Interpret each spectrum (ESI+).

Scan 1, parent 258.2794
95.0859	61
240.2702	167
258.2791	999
Ion formula C16H36NO+; adduct and structure open. A better scan would help confirm this. RT = 6.2 min

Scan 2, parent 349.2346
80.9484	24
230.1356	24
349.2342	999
Ion formula C19H34NaO4+; adduct and structure open. Another ion of the same compound would help confirm this. RT = 7.1 min

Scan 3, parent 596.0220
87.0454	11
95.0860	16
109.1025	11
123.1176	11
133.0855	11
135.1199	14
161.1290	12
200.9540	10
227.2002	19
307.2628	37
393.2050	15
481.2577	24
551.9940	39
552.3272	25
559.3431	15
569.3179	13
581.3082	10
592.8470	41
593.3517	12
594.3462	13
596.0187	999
Small ions: 133.0855 C6H13O3+, 95.0860 C7H11+. RT = 7.5 min

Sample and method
Source given for the study: Marine Sediment
Acquired on: impact
Sample metadata: extract: 50% methanol; material: marine reef sediment; method: C18 RP-UHPLC, positive mode, Bruker maXis Impact
Study: SEED Sediment Samples Dec 2018
Tags: Marine Sediment, Reef, Soil
